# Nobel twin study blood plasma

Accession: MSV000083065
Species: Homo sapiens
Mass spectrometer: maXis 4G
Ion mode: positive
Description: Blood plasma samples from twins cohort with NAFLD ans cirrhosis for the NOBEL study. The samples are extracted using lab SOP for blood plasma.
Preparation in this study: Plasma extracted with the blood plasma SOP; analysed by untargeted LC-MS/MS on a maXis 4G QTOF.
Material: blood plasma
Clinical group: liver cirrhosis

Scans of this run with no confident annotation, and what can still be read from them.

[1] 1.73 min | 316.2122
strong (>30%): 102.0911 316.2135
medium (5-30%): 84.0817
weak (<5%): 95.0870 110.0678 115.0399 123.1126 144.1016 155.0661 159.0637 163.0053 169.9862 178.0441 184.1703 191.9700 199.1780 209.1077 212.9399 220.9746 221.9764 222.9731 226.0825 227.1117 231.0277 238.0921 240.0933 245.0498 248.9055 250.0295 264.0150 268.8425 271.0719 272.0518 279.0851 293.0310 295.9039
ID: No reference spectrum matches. No confident formula. Mass differences fit C5H8O4 to 184.1703. Low-mass fragments fit 144.1016 C7H14NO2+, 102.0911 C5H12NO+.

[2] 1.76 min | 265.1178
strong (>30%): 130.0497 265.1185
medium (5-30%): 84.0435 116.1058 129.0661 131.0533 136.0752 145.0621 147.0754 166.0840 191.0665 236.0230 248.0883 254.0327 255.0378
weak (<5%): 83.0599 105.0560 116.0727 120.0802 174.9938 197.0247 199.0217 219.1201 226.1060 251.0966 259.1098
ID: [M+H]+ of C13H16N2O4; best candidate, uncertain: Phenylacetylglutamine, NC(=O)CCC(NC(=O)Cc1ccccc1)C(=O)O. Likely class: Carboxylic acids and derivatives.
Chance of each structure for C13H16N2O4 [M+H]+: Phenylacetylglutamine, NC(=O)CCC(NC(=O)Cc1ccccc1)C(=O)O, p=0.58; not listed, p=0.42
Peak assignments: 84.0435 C4H6NO+ (loss of C9H11NO3); 129.0661 C5H9N2O2+ (loss of C8H8O2); 130.0497 C5H8NO3+ (loss of C8H9NO); 136.0752 C8H10NO+ (loss of C5H7NO3); 147.0754 C5H11N2O3+ (loss of C8H6O); 226.1060 C11H16NO4+ (loss of C2HN); 265.1185 precursor

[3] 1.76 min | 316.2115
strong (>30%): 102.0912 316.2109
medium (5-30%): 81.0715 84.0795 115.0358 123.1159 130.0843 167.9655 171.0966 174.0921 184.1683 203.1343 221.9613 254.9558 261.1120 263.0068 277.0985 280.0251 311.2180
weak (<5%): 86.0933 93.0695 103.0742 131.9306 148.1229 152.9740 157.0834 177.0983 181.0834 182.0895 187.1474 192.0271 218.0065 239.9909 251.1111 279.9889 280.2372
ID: C16H30NO5+; most likely C16H29NO5 as [M+H]+. No structure assigned.

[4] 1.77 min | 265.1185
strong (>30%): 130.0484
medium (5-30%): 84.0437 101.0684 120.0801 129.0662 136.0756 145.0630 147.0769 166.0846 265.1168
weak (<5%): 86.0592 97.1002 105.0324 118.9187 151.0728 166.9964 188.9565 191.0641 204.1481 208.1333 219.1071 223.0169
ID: Likely Phenylacetylglutamine, NC(=O)CCC(NC(=O)Cc1ccccc1)C(=O)O (C13H16N2O4, [M+H]+).

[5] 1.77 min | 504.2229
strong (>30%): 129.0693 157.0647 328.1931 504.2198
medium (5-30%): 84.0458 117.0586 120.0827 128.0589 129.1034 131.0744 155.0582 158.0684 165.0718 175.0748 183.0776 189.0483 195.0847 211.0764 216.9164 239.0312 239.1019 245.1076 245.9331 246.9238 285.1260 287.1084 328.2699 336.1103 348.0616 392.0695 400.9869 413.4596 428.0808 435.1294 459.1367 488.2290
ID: The ion is C26H34NO9+. This scan alone may not settle the call.

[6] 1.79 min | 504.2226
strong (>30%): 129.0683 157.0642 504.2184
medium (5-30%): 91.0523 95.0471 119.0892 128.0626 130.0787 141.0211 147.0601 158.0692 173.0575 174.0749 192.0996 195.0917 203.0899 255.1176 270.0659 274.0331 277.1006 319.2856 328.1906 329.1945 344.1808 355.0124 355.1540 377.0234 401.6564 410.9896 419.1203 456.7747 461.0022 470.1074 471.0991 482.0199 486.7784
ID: Best ion formula, uncertain: C26H34NO9+.
Peak assignments: 128.0626 C10H8+•; 157.0642 C11H9O+; 174.0749 C7H12NO4+; 203.0899 C9H15O5+; 274.0331 C13H8NO6+; 277.1006 C22H13+; 328.1906 C20H26NO3+ (loss of C6H8O6); 329.1945 C17H29O6+ (loss of C9H5NO3); 344.1808 C17H28O7+•; 355.1540 C21H23O5+ (loss of C5H11NO4); 504.2184 precursor

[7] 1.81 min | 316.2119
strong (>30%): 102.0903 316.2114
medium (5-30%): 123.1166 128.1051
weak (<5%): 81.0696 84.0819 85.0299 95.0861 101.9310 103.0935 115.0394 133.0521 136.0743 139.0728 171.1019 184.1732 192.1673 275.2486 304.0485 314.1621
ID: Best ion formula, uncertain: C16H30NO5+. This scan alone may not settle the call.
Chance of each structure: Artemether, COC1OC2OC3(C)CCC4C(C)CCC(C1C)C24OO3 as [M+NH4]+, p=0.07; COC(=O)CCC(=O)OCCN1C(C)(C)CC(O)CC1(C)C as [M+H]+, p=0.03; not listed, p=0.90
Peak assignments: 102.0903 C5H12NO+; 115.0394 C5H7O3+; 123.1166 C9H15+ (loss of C7H15NO5); 136.0743 C8H10NO+ (loss of C8H20O4); 171.1019 C9H15O3+ (loss of C7H15NO2); 316.2114 precursor

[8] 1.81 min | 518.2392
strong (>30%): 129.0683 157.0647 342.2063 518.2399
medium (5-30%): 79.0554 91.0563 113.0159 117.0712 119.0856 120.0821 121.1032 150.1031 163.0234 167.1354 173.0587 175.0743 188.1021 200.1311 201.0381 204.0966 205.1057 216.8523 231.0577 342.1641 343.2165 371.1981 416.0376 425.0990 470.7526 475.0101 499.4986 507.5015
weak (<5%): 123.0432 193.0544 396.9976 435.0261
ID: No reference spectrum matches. No confident formula. Mass differences fit C6H8O6 to 342.2063. Low-mass fragments fit 123.0432 C7H7O2+, 119.0856 C9H11+.

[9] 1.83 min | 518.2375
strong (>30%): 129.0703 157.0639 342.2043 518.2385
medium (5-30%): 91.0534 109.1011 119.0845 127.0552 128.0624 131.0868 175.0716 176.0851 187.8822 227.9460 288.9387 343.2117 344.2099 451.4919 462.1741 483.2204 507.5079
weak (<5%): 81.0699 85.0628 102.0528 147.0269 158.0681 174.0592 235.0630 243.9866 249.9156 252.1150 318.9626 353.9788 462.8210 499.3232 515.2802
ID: Best ion formula, uncertain: C27H36NO9+.
Peak assignments: 81.0699 C6H9+; 91.0534 C7H7+; 109.1011 C8H13+; 119.0845 C9H11+; 128.0624 C10H8+•; 129.0703 C10H9+; 157.0639 C11H9O+; 342.2043 C21H28NO3+ (loss of C6H8O6); 343.2117 C21H29NO3+•; 462.1741 C23H28NO9+ (loss of C4H8); 518.2385 precursor

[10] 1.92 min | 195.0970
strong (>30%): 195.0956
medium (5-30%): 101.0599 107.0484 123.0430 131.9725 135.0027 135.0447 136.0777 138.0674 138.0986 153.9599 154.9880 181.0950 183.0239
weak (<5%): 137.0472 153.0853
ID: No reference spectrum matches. No confident formula. Mass differences fit C2H2O to 153.0853.

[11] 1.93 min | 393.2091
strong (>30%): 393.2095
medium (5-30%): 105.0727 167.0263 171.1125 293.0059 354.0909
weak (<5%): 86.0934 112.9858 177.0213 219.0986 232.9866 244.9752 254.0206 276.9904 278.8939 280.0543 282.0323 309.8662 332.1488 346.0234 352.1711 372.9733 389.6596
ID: Best ion formula, uncertain: C16H34NaO9+. Another ion of the same compound would help confirm this.

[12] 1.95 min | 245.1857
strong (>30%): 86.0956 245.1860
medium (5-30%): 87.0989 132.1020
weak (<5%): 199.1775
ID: C12H25N2O3+; most likely C12H24N2O3 as [M+H]+. No structure assigned. Likely class: Carboxylic acids and derivatives.
Chance of each structure for C12H24N2O3 [M+H]+: Leucylleucine, CC(C)CC(N)C(=O)NC(CC(C)C)C(=O)O, p=0.30; H-Leu-Ile-OH, CCC(C)C(NC(=O)C(N)CC(C)C)C(=O)O, p=0.04; H-Ile-Leu-OH, CCC(C)C(N)C(=O)NC(CC(C)C)C(=O)O, p=0.03; not listed, p=0.63
Peak assignments: 86.0956 C5H12N+ (loss of C7H13NO3); 132.1020 C6H14NO2+ (loss of C6H11NO); 245.1860 precursor

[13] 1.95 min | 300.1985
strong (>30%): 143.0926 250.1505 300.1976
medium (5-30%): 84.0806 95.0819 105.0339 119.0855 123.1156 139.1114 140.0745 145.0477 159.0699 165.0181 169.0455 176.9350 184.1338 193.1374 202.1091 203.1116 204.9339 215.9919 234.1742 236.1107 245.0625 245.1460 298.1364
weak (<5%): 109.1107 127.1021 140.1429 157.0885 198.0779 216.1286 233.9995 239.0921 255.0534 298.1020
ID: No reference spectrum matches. No confident formula. Low-mass fragments fit 140.1429 C9H18N+, 139.1114 C9H15O+, 84.0806 C5H10N+. Often a marker: 84.0806 (lysine or pipecolate immonium); isomers are possible.

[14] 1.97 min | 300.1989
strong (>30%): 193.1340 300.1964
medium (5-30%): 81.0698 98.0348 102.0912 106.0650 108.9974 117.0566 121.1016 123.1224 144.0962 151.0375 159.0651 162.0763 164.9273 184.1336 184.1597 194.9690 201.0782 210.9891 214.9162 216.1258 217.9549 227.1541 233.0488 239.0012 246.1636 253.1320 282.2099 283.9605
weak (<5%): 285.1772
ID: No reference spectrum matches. No confident formula. Low-mass fragments fit 102.0912 C5H12NO+, 98.0348 C3H4N3O+, 81.0698 C6H9+.

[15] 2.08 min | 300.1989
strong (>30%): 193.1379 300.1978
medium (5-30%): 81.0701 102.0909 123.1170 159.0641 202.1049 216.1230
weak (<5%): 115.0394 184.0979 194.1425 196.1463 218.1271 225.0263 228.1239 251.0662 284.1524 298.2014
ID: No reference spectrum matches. No confident formula. Low-mass fragments fit 102.0909 C5H12NO+, 81.0701 C6H9+.

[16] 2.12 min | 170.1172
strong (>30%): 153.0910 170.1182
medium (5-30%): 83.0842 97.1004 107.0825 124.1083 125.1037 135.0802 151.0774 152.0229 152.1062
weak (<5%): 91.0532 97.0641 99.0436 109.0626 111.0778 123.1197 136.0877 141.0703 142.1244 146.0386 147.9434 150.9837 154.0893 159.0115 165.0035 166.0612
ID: C9H16NO2+; most likely C9H15NO2 as [M+H]+. No structure assigned.
